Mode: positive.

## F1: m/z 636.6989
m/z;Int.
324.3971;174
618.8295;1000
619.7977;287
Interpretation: Likely inorganic or metal-containing ion. This scan alone may not settle the call. Confidence 0.78. It comes off at 27.9 min.

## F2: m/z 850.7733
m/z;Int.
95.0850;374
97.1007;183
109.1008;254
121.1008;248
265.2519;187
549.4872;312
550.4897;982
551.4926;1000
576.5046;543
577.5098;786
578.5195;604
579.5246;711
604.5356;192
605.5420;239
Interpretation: Composition C53H102NO6+; not identified further. What was isolated is the M+2 isotope of that ion. It comes off at 27.9 min.

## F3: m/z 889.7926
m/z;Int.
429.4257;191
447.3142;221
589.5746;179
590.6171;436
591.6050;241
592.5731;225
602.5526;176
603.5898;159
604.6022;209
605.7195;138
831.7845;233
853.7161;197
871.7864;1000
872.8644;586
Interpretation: Ion formula probably C55H105N2O6+. This ion alone may not settle the call. It comes off at 27.9 min.

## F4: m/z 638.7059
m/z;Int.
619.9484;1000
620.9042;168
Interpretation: Likely inorganic or metal-containing ion. This scan alone may not settle the call. Confidence 0.78. It comes off at 28.0 min.

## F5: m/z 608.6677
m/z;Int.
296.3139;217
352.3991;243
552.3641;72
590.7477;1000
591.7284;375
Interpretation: Ion formula probably C41H86NO+. This scan alone may not settle the call. It comes off at 28.0 min.

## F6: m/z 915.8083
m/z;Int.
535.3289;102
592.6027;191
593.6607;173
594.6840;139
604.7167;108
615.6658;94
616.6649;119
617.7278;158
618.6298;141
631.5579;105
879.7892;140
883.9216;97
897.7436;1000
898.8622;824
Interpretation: Ion formula probably C57H107N2O6+. This ion alone may not settle the call. It comes off at 28.0 min.

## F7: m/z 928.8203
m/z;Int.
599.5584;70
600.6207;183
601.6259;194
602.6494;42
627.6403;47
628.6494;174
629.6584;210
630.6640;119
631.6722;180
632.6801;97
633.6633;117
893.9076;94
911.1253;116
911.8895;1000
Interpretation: Ion formula probably C59H108NO6+. What was isolated is the M+2 isotope of that ion. It comes off at 28.1 min.

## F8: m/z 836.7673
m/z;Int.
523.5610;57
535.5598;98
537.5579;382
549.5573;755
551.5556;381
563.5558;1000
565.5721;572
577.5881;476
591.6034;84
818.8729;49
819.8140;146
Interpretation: Composition C52H102NO6+; not identified further. This scan alone may not settle the call. It comes off at 28.1 min.

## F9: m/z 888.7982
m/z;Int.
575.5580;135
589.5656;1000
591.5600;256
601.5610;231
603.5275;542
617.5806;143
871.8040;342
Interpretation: Composition C56H106NO6+; not identified further. It comes off at 28.2 min.

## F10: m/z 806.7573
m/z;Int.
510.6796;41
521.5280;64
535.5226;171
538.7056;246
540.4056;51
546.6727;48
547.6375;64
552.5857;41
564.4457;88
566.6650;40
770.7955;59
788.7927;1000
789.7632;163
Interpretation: Ion formula probably C51H100NO5+. This scan alone may not settle the call. It comes off at 28.2 min.

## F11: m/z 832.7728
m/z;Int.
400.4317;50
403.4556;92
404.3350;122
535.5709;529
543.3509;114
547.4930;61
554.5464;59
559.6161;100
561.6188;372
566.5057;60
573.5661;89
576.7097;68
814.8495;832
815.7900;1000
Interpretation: Ion formula probably C53H102NO5+. It comes off at 28.3 min.

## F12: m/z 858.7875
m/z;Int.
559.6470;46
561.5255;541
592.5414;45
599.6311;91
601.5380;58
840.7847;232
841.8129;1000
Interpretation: Ion formula probably C55H104NO5+. This scan alone may not settle the call. It comes off at 28.3 min.

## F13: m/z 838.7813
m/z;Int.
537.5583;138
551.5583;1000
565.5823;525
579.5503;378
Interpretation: Ion formula probably C52H104NO6+. It comes off at 28.4 min.

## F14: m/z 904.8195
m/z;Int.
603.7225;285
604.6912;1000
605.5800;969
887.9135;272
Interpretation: Ion formula probably C57H108NO6+. What was isolated is the M+2 isotope of that ion. It comes off at 28.4 min.

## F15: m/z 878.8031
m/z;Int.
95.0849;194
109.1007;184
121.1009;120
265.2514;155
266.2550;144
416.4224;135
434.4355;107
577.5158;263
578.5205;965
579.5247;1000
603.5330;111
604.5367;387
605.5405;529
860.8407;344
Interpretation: Ion formula probably C55H106NO6+. What was isolated is the M+2 isotope of that ion. It comes off at 28.4 min.

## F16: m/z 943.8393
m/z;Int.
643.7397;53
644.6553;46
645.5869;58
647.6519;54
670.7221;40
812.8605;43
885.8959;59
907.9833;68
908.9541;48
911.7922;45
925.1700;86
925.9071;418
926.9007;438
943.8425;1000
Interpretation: Composition C59H111N2O6+; not identified further. This ion alone may not settle the call. It comes off at 28.4 min.

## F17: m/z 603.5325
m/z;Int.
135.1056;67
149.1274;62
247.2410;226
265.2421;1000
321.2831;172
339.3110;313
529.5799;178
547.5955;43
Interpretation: Composition C39H71O4+; not identified further. This scan alone may not settle the call. Some main peaks are unassigned, so the spectrum may be mixed. It comes off at 28.4 min.

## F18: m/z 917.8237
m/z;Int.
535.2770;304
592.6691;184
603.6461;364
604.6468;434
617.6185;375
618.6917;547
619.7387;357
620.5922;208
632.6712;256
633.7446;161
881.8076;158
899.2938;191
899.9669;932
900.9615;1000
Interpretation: Composition C57H109N2O6+; not identified further. This ion alone may not settle the call. It comes off at 28.4 min.

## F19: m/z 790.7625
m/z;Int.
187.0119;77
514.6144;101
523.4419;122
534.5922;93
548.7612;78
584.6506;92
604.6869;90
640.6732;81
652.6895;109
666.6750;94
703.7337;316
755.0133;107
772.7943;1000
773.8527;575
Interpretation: Ion formula probably C51H100NO4+. This scan alone may not settle the call. It comes off at 28.5 min.

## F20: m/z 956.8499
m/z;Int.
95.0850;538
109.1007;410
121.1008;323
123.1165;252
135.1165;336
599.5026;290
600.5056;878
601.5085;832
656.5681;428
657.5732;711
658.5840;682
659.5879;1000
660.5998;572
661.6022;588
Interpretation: Composition C61H112NO6+; not identified further. What was isolated is the M+2 isotope of that ion. It comes off at 28.5 min.

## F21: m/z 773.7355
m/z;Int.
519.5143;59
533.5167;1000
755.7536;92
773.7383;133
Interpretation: Ion formula probably C51H97O4+. This ion alone may not settle the call. Some main peaks are unassigned, so the spectrum may be mixed. It comes off at 28.5 min.

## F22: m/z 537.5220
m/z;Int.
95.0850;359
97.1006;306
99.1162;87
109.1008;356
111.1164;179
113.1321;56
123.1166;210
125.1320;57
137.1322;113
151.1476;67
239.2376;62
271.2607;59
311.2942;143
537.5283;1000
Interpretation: Tentative formulas, best first: C35H69O3+ (score 0.83, explains 90%). The first would be C35H68O3 as [M+H]+. Assuming C35H69O3+: fragments: 311.2942 C20H39O2+, 151.1476 C11H19+, 137.1322 C10H17+, 125.1320 C9H17+, 123.1166 C9H15+, 113.1321 C8H17+, 111.1164 C8H15+, 109.1008 C8H13+, 99.1162 C7H15+, 97.1006 C7H13+, 95.0850 C7H11+. It comes off at 28.7 min.

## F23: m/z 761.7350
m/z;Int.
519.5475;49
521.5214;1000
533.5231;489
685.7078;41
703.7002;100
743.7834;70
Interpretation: Ion formula probably C50H97O4+. This scan alone may not settle the call. Some main peaks are unassigned, so the spectrum may be mixed. It comes off at 28.7 min.

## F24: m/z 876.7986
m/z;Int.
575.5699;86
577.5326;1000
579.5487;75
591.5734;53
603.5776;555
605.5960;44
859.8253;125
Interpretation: Ion formula probably C55H106NO6+. This scan alone may not settle the call. It comes off at 28.7 min.

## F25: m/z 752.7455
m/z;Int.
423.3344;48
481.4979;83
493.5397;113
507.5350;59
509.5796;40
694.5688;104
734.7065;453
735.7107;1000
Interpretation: Ion formula probably C48H98NO4+. This scan alone may not settle the call. It comes off at 28.8 min.

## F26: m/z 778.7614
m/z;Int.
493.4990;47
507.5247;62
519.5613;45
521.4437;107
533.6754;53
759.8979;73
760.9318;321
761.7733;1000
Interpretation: Ion formula probably C50H100NO4+. This scan alone may not settle the call. Some main peaks are unassigned, so the spectrum may be mixed. It comes off at 28.9 min.

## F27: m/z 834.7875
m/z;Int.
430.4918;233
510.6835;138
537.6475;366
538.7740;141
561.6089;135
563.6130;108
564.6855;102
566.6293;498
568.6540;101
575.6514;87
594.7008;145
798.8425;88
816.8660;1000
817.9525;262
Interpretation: Ion formula probably C53H104NO5+. It comes off at 28.9 min.

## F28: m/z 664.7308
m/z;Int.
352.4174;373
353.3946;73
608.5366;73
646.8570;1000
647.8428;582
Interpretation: Likely inorganic or metal-containing ion. This scan alone may not settle the call. Confidence 0.78. It comes off at 28.9 min.

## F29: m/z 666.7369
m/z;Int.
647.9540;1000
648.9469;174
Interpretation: Likely inorganic or metal-containing ion. This scan alone may not settle the call. Confidence 0.77. It comes off at 29.0 min.

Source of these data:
Source given for the study: soil microbial community
Mass spectrometer: LTQ Orbitrap Velos Pro
Preparation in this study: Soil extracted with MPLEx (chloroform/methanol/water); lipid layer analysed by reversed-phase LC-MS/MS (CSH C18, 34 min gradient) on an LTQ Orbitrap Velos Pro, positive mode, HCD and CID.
Time: 30 min after wet-up
Method: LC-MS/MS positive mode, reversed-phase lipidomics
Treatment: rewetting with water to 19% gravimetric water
Material: arid grassland soil
Title: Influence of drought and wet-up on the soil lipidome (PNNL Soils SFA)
